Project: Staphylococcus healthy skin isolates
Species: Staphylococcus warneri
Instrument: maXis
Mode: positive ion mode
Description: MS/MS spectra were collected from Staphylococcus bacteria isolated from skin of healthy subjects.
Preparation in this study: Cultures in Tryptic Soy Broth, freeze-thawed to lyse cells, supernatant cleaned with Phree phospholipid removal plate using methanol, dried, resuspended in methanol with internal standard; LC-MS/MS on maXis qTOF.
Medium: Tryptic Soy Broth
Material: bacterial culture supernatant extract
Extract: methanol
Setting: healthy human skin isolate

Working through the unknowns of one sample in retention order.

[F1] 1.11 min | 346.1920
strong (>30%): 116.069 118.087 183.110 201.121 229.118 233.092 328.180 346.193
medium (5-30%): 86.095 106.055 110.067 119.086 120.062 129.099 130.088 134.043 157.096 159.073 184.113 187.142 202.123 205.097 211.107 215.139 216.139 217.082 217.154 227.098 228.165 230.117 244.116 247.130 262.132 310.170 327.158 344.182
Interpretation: [M+H]+ of C15H27N3O6; a weak lead is Glu-Val-Val, CC(C)C(NC(=O)C(NC(=O)C(N)CCC(=O)O)C(C)C)C(=O)O or something close to it. Confidence 0.50.
Ranked candidates for C15H27N3O6 [M+H]+: Glu-Val-Val, CC(C)C(NC(=O)C(NC(=O)C(N)CCC(=O)O)C(C)C)C(=O)O: 0.36 | other: 0.64
Annotated peaks: 86.095 C5H12N+ | 116.069 C5H10NO2+ | 118.087 C5H12NO2+ | 119.086 C9H11+ | 134.043 C4H8NO4+ | 157.096 C7H13N2O2+ | 187.142 C9H19N2O2+ | 211.107 C10H15N2O3+ | 215.139 C10H19N2O3+ | 216.139 C14H18NO+ | 217.082 C8H13N2O5+ | 217.154 C10H21N2O3+ | 229.118 C10H17N2O4+ | 230.117 C14H16NO2+ | 233.092 C12H13N2O3+ | 244.116 C11H18NO5+ | 247.130 C10H19N2O5+ (C5H9NO lost) | 346.193 precursor

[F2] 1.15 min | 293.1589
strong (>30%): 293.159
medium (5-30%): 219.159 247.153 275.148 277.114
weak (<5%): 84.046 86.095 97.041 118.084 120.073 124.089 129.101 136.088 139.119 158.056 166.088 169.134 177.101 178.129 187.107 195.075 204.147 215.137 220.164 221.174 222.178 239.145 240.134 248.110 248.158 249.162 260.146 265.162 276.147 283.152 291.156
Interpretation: Best ion formula, uncertain: C14H21N4O3+. Confidence 0.78.
Annotated peaks: 84.046 C4H6NO+ | 86.095 C5H12N+ | 129.101 C6H13N2O+ | 166.088 C9H12NO2+ | 169.134 C9H17N2O+ | 177.101 C10H13N2O+ | 187.107 C8H15N2O3+ | 195.075 C9H11N2O3+ (C5H10N2 lost) | 215.137 C10H19N2O3+ (C4H2N2 lost) | 219.159 C12H19N4+ (C2H2O3 lost) | 221.174 C12H21N4+ (C2O3 lost) | 240.134 C11H18N3O3+ (C3H3N lost) | 247.153 C13H19N4O+ (CH2O2 lost) | 275.148 C14H19N4O2+ (H2O lost) | 293.159 precursor

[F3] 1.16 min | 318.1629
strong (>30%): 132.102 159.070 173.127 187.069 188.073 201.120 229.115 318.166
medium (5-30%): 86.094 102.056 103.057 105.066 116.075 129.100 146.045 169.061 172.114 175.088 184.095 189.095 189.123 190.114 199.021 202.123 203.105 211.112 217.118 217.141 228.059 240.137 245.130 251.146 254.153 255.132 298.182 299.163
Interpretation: Best ion formula, uncertain: C13H24N3O6+. This scan alone may not settle the call.

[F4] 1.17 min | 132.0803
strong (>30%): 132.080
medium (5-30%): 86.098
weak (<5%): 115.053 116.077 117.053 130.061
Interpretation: Best ion formula, uncertain: C9H10N+.

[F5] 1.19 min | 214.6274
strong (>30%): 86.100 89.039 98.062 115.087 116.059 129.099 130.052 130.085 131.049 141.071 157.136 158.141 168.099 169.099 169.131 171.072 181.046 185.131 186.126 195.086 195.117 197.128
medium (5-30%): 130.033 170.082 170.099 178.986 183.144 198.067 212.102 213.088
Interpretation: No confident formula. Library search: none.

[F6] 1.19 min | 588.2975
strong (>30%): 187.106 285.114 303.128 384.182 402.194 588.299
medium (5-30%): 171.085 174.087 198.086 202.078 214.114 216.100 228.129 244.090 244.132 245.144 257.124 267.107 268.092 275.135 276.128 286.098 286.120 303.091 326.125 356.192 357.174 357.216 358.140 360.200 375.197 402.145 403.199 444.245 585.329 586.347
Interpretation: Best ion formula, uncertain: C24H42N7O10+. Confidence 0.78.
Annotated peaks: 174.087 C6H12N3O3+ | 187.106 C8H15N2O3+ | 198.086 C8H12N3O3+ | 228.129 C5H18N5O5+ | 275.135 C10H19N4O5+ | 326.125 C15H20NO7+ | 588.299 precursor

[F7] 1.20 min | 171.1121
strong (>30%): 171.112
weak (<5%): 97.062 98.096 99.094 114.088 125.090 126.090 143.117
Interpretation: Likely formula C8H14N2O2 ([M+H]+, ion C8H15N2O2+).

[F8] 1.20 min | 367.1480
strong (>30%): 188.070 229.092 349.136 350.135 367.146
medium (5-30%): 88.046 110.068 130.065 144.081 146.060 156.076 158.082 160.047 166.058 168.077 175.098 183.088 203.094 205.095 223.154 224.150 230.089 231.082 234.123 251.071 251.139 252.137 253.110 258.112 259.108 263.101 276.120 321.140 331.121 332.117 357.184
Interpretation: Likely formula C17H22N2O7 ([M+H]+, ion C17H23N2O7+). This scan alone may not settle the call. Confidence 0.92.
Annotated peaks: 130.065 C9H8N+ | 144.081 C10H10N+ | 146.060 C9H8NO+ | 158.082 C7H12NO3+ | 188.070 C11H10NO2+ | 251.071 C16H11O3+ | 251.139 C13H19N2O3+ | 258.112 C15H16NO3+ | 259.108 C14H15N2O3+ | 263.101 C13H15N2O4+ | 349.136 C17H21N2O6+ (H2O lost) | 367.146 precursor

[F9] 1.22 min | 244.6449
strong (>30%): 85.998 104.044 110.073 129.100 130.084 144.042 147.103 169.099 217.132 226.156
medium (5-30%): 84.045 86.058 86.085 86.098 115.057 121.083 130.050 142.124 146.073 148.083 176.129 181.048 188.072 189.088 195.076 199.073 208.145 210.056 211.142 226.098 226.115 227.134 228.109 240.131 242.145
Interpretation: No confident formula. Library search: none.

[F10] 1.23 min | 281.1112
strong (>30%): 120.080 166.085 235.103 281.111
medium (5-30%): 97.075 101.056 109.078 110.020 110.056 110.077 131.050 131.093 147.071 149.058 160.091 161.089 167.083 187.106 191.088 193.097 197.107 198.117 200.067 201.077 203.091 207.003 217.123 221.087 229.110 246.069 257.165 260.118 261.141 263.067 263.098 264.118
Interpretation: [M+H]+ of C13H16N2O5; a weak lead is Asp-Phe, NC(CC(=O)O)C(=O)NC(Cc1ccccc1)C(=O)O or something close to it.

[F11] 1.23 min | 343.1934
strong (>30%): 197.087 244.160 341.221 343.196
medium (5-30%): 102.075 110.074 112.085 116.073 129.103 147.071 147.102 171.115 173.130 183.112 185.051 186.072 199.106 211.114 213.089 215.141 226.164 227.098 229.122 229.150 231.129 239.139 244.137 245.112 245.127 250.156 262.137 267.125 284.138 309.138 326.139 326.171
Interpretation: Best ion formula, uncertain: C15H27N4O5+. This scan alone may not settle the call. Confidence 0.55.
Annotated peaks: 112.085 C5H10N3+ | 129.103 C6H13N2O+ | 147.102 C7H15O3+ | 171.115 C13H15+ | 173.130 C8H17N2O2+ | 183.112 C9H15N2O2+ | 197.087 C4H13N4O5+ | 239.139 C12H19N2O3+ | 245.112 C10H17N2O5+ (C5H10N2 lost) | 245.127 C14H17N2O2+ (CH10N2O3 lost) | 250.156 C13H20N3O2+ (C2H7NO3 lost) | 262.137 C10H20N3O5+ (C5H7N lost) | 326.171 C15H24N3O5+ (NH3 lost) | 343.196 precursor

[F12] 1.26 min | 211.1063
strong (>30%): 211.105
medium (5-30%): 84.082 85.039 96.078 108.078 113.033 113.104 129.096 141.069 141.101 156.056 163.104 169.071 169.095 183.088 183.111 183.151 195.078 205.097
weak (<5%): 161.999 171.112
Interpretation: Best ion formula, uncertain: C10H15N2O3+. This scan alone may not settle the call.

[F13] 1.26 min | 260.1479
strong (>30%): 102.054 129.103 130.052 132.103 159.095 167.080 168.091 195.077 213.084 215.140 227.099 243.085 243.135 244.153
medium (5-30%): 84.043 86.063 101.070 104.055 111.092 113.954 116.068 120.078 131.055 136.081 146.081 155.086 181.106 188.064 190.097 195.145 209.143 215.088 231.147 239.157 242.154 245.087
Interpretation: Best ion formula, uncertain: C12H22NO5+. This scan alone may not settle the call. Some main peaks are unassigned, so the spectrum may be mixed.

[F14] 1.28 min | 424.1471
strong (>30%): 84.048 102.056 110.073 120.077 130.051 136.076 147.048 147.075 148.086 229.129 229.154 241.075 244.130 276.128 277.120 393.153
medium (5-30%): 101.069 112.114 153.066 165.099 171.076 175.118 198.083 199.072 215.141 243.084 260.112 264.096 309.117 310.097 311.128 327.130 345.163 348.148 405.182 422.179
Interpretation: Fragments with one fitting formula: 147.075 C5H11N2O3+, 112.114 C7H14N+, 102.056 C4H8NO2+. No confident formula. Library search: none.

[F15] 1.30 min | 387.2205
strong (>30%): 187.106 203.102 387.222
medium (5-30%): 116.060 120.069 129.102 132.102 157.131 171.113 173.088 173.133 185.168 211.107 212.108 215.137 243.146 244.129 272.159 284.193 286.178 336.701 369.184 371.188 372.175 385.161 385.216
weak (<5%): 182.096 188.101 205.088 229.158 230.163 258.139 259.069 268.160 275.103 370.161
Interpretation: Best ion formula, uncertain: C17H31N4O6+. This scan alone may not settle the call. Confidence 0.59.
Annotated peaks: 129.102 C6H13N2O+ | 132.102 C6H14NO2+ | 171.113 C8H15N2O2+ | 173.133 C13H17+ | 182.096 C13H12N+ | 187.106 C8H15N2O3+ | 188.101 C7H14N3O3+ | 203.102 C8H15N2O4+ | 211.107 C10H15N2O3+ | 212.108 C14H14NO+ | 215.137 C10H19N2O3+ | 230.163 C14H20N3+ | 244.129 C10H18N3O4+ | 259.069 C8H11N4O6+ | 272.159 C12H22N3O4+ | 371.188 C16H27N4O6+ (CH4 lost)
